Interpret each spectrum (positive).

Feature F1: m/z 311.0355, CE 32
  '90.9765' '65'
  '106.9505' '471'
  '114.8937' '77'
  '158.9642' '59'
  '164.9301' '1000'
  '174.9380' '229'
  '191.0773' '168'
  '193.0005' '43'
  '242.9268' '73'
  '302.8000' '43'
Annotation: Reads as inorganic or metal-containing ion. The spectrum may be mixed. Observed at 36 s.

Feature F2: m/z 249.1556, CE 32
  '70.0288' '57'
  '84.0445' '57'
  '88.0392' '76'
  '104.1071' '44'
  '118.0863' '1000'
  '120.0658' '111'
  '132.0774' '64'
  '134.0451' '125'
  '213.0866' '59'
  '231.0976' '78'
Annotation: Ion formula probably C9H21N4O4+. Observed at 42 s.
Assigned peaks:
  m/z 134.0451 C4H8NO4+
  m/z 132.0774 C4H10N3O2+
  m/z 120.0658 C4H10NO3+
  m/z 118.0863 C5H12NO2+
  m/z 104.1071 C5H14NO+
  m/z 88.0392 C3H6NO2+
  m/z 84.0445 C4H6NO+
  m/z 70.0288 C3H4NO+

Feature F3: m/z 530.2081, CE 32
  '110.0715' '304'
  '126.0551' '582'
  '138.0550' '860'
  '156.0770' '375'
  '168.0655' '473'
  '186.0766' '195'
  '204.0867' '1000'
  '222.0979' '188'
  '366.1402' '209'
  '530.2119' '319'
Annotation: [M+H]+ of C20H35NO15; a weak lead is globo-H, CC(=O)NC1C(O)OC(CO)C(O)C1OC1OC(CO)C(O)C(O)C1OC1OC(C)C(O)C(O)C1O or something close to it. Observed at 43 s.
Assigned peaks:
  m/z 530.2119 C20H36NO15+ (precursor)
  m/z 366.1402 C14H24NO10+
  m/z 222.0979 C8H16NO6+
  m/z 204.0867 C8H14NO5+
  m/z 186.0766 C8H12NO4+
  m/z 168.0655 C8H10NO3+
  m/z 138.0550 C7H8NO2+
  m/z 126.0551 C6H8NO2+
Structure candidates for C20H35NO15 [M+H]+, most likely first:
  Glycan Le-X Trisaccharide, CC(=O)NC1C(O)OC(CO)C(OC2OC(CO)C(O)C(O)C2O)C1OC1OC(C)C(O)C(O)C1O (0.10)
  globo-H, CC(=O)NC1C(O)OC(CO)C(O)C1OC1OC(CO)C(O)C(O)C1OC1OC(C)C(O)C(O)C1O (0.07)
  Lewis X Trisaccharide, CC(=O)NC(C=O)C(OC1OC(C)C(O)C(O)C1O)C(OC1OC(CO)C(O)C(O)C1O)C(O)CO (0.05)
  Glycan Le-A Trisaccharide, CC(=O)NC1C(O)OC(CO)C(OC2OC(C)C(O)C(O)C2O)C1OC1OC(CO)C(O)C(O)C1O (0.04)
  CC(=O)NC(C=O)C(OC1OC(CO)C(O)C(O)C1O)C(OC1OC(C)C(O)C(O)C1O)C(O)CO (0.03)
  not listed (0.71)

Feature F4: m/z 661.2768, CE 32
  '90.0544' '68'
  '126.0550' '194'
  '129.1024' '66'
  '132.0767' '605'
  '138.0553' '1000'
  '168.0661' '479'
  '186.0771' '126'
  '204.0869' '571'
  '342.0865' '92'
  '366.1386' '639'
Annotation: Ion C24H45N4O17+, likely [M+NH4]+ of C24H41N3O17; structure open. Observed at 44 s.
Assigned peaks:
  m/z 342.0865 C20H12N3O3+
  m/z 204.0869 C8H14NO5+
  m/z 186.0771 C8H12NO4+
  m/z 168.0661 C8H10NO3+
  m/z 138.0553 C7H8NO2+
  m/z 132.0767 C4H10N3O2+
  m/z 129.1024 C6H13N2O+
  m/z 126.0550 C6H8NO2+
  m/z 90.0544 C3H8NO2+
Structure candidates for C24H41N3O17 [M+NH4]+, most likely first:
  CC(=O)NC1C(OC2C(CO)OC(OC3C(CO)OC(O)C(NC(=O)CO)C3O)C(NC(C)=O)C2O)OC(CO)C(O)C1O (0.07)
  CC(=O)NC(C(=O)O)C(O)C(OC1OC(CO)C(OC2OC(CO)C(O)C(O)C2NC(C)=O)C(O)C1NC(C)=O)C(O)CO (0.03)
  not listed (0.90)

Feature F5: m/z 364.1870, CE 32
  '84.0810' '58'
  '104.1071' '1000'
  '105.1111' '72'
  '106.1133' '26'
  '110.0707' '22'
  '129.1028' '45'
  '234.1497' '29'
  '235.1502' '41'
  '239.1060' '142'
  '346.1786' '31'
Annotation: Small ions: 104.1071 C5H14NO+, 84.0810 C5H10N+. Observed at 38 s.

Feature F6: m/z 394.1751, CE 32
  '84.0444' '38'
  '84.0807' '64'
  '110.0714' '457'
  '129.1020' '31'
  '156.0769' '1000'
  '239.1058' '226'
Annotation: Candidate ion formulas, none certain: C14H28N5O6S+ (score 0.15, explains 97%). Small ions: 156.0769 C6H10N3O2+, 110.0714 C5H8N3+, 84.0807 C5H10N+. Observed at 38 s.

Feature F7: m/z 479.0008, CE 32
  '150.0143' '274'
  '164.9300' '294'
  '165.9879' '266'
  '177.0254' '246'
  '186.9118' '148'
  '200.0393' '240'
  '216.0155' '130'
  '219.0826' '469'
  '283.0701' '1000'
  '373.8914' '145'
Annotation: Reads as inorganic or metal-containing ion. This scan alone may not settle the call. Observed at 37 s.

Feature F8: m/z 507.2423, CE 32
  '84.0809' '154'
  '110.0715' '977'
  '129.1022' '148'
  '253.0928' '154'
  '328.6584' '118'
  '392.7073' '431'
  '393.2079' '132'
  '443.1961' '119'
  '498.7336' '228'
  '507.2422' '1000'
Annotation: Small ions: 129.1022 C6H13N2O+, 110.0715 C5H8N3+, 84.0809 C5H10N+. Observed at 40 s.

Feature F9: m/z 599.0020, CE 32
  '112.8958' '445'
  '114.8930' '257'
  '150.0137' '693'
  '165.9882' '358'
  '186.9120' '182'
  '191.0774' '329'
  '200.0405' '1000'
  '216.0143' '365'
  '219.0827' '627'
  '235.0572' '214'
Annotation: Reads as inorganic or metal-containing ion. This scan alone may not settle the call. Observed at 36 s.

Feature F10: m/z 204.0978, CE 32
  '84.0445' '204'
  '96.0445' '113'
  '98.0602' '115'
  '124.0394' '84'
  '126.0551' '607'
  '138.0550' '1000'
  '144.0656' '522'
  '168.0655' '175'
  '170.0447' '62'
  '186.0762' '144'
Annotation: Ion C7H14N3O4+, likely [M+H]+ of C7H13N3O4; structure open. The spectrum may be mixed. Observed at 41 s.
Assigned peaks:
  m/z 144.0656 C6H10NO3+ (loss of CH4N2O)
  m/z 126.0551 C6H8NO2+ (loss of CH6N2O2)
  m/z 124.0394 C6H6NO2+ (loss of CH8N2O2)
  m/z 98.0602 C5H8NO+
  m/z 96.0445 C5H6NO+
  m/z 84.0445 C4H6NO+

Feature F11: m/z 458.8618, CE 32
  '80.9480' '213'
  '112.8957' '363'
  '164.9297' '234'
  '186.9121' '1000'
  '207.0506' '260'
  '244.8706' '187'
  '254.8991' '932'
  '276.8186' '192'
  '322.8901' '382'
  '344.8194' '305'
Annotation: Reads as inorganic or metal-containing ion. Observed at 36 s.

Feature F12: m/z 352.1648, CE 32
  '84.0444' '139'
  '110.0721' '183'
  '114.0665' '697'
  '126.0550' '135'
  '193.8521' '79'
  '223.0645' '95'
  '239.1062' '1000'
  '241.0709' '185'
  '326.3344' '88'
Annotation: Small ions: 126.0550 C6H8NO2+, 114.0665 C4H8N3O+, 84.0444 C4H6NO+. Observed at 41 s.

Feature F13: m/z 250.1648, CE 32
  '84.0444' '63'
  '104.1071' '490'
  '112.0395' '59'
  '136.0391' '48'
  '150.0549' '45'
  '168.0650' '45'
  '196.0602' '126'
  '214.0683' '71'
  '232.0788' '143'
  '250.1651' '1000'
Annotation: Ion C11H24NO5+, likely [M]+ of C11H24NO5; structure open. This scan alone may not settle the call. Observed at 43 s.
Assigned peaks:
  m/z 250.1651 C11H24NO5+ (precursor)
  m/z 112.0395 C5H6NO2+
  m/z 104.1071 C5H14NO+
  m/z 84.0444 C4H6NO+
Structure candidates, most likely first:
  CC1OC(OCC[N+](C)(C)C)C(O)C(O)C1O as [M]+ (in silico) (0.12)
  5-aminopentyl alpha-rhamnoside, CC1OC(OCCCCCN)C(O)C(O)C1O as [M+H]+ (0.07)
  not listed (0.81)

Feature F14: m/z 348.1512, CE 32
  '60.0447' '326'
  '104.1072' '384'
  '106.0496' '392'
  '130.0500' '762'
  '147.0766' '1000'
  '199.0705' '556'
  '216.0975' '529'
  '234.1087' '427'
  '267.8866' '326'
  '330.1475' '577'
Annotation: Ion formula probably C12H22N5O7+. Observed at 40 s.
Assigned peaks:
  m/z 234.1087 C8H16N3O5+
  m/z 216.0975 C8H14N3O4+
  m/z 147.0766 C5H11N2O3+
  m/z 130.0500 C5H8NO3+
  m/z 106.0496 C3H8NO3+
  m/z 104.1072 C5H14NO+
  m/z 60.0447 C2H6NO+
Structure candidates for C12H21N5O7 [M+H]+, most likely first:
  Asn-Ser-Gln, NC(=O)CCC(NC(=O)C(CO)NC(=O)C(N)CC(N)=O)C(=O)O (0.14)
  CC(=O)NC(CO)C(=O)NC(CC(N)=O)C(=O)NC(CO)C(N)=O (0.03)
  Ser-Asn-Gln, NC(=O)CCC(NC(=O)C(CC(N)=O)NC(=O)C(N)CO)C(=O)O (0.03)
  not listed (0.80)

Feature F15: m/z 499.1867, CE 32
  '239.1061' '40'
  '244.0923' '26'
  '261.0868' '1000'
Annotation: Ion formula probably C16H36N4NaO8S2+. Observed at 38 s.

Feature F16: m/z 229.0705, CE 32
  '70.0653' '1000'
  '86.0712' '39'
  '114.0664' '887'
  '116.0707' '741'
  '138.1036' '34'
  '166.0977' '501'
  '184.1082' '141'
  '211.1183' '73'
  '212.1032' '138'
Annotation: Small ions: 114.0664 C4H8N3O+, 70.0653 C4H8N+. The spectrum may be mixed. Observed at 42 s.

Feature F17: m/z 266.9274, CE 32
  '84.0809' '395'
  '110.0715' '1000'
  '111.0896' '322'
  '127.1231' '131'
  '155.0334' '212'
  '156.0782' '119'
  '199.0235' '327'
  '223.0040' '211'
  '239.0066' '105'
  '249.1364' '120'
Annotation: No confident match or formula. Observed at 33 s.

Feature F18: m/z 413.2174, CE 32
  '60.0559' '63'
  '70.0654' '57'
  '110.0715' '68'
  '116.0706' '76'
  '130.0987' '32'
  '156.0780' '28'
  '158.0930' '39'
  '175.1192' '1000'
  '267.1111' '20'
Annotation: Small ions: 116.0706 C5H10NO2+, 110.0715 C5H8N3+, 70.0654 C4H8N+. Observed at 38 s.

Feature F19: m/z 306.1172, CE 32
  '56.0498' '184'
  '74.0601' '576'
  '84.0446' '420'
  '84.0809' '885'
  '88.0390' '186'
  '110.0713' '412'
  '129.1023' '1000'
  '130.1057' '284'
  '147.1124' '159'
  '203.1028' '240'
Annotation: Ion C11H17N5NaO4+, likely [M+Na]+ of C11H17N5O4; structure open. This scan alone may not settle the call. Observed at 39 s.
Assigned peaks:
  m/z 203.1028 C8H15N2O4+
  m/z 147.1124 C6H15N2O2+
  m/z 129.1023 C6H13N2O+
  m/z 110.0713 C5H8N3+
  m/z 88.0390 C3H6NO2+
  m/z 84.0809 C5H10N+
  m/z 84.0446 C4H6NO+
  m/z 74.0601 C3H8NO+
  m/z 56.0498 C3H6N+

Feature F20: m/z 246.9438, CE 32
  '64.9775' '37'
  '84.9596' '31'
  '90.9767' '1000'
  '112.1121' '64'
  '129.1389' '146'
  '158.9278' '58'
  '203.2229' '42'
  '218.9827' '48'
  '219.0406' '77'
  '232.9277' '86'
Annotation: Reads as inorganic or metal-containing ion. The spectrum may be mixed. Observed at 33 s.

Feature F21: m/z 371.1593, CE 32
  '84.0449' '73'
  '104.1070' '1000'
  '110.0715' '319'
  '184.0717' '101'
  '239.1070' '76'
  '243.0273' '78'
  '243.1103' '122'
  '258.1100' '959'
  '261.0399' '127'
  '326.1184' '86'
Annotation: Small ions: 110.0715 C5H8N3+, 104.1070 C5H14NO+, 84.0449 C4H6NO+. Observed at 40 s.

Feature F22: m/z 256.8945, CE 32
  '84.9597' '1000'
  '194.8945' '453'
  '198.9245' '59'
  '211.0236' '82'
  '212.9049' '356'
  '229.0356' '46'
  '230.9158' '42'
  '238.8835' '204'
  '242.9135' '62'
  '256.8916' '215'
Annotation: Reads as inorganic or metal-containing ion. Observed at 32 s.

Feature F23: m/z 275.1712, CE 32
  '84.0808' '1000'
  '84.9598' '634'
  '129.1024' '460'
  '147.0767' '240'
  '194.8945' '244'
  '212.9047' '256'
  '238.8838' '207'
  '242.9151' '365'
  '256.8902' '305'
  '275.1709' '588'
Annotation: Ion C11H23N4O4+, likely [M+H]+ of C11H22N4O4; structure open. Observed at 32 s.

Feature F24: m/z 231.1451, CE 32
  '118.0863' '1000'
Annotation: The ion is C9H19N4O3+. This scan alone may not settle the call. Observed at 40 s.
Assigned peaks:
  m/z 118.0863 C5H12NO2+

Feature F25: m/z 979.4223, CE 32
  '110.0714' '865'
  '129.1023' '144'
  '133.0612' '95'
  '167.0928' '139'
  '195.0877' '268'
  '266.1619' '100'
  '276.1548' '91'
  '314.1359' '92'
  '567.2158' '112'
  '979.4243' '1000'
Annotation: Small ions: 167.0928 C7H11N4O+, 129.1023 C6H13N2O+, 110.0714 C5H8N3+. Observed at 43 s.

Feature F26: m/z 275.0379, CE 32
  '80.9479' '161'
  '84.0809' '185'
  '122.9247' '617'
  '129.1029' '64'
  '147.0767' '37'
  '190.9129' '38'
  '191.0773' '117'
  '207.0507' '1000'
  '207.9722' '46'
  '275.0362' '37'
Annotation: Not annotated. The spectrum may be mixed. Observed at 35 s.

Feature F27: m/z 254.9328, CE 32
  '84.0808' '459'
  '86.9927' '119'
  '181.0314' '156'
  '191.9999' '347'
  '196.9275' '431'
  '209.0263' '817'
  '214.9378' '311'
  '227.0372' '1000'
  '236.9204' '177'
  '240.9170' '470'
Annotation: No confident match or formula. Observed at 32 s.

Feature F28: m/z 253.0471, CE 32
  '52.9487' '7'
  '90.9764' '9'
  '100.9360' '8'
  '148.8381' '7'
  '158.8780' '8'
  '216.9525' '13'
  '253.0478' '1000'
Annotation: Reads as inorganic or metal-containing ion. Observed at 33 s.

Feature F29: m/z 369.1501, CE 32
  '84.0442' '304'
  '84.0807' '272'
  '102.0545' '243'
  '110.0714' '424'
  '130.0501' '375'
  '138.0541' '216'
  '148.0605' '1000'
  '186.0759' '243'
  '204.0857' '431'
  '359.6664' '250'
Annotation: Small ions: 148.0605 C5H10NO4+, 130.0501 C5H8NO3+, 110.0714 C5H8N3+, 102.0545 C4H8NO2+, 84.0807 C5H10N+, 84.0442 C4H6NO+. Observed at 42 s.

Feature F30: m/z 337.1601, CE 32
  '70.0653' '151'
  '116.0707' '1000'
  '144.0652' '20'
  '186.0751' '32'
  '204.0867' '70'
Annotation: Ion formula probably C13H25N2O8+. Observed at 44 s.
Assigned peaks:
  m/z 204.0867 C8H14NO5+
  m/z 116.0707 C5H10NO2+
  m/z 70.0653 C4H8N+
Structure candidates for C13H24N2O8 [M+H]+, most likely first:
  CC(=O)NC1C(O)OC(CO)C(O)C1OC(C)CNCC(=O)O (0.43)
  not listed (0.57)

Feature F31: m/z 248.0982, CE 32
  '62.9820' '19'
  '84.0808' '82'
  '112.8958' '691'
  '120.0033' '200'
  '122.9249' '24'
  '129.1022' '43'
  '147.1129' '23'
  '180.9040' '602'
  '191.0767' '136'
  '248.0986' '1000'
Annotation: Unknown. Observed at 36 s.

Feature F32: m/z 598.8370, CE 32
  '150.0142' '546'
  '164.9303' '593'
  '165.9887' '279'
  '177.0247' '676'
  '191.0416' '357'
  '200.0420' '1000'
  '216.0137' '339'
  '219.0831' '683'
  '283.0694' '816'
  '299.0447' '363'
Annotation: Reads as inorganic or metal-containing ion. This scan alone may not settle the call. Observed at 37 s.

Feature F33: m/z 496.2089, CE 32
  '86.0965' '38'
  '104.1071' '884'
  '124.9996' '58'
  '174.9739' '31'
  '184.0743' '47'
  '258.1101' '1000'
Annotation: Small ions: 104.1071 C5H14NO+. Observed at 39 s.

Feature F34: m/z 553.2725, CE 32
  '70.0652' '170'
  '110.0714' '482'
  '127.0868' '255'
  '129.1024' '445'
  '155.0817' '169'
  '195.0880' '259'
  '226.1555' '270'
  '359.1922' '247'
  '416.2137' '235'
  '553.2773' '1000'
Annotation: Candidate ion formulas, none certain: C22H41N4O12+ (score 0.13, explains 94%). Small ions: 155.0817 C7H11N2O2+, 129.1024 C6H13N2O+, 127.0868 C6H11N2O+, 110.0714 C5H8N3+, 70.0652 C4H8N+. Observed at 42 s.

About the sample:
MS platform: Thermo Q Exactive HF-X Orbitrap
This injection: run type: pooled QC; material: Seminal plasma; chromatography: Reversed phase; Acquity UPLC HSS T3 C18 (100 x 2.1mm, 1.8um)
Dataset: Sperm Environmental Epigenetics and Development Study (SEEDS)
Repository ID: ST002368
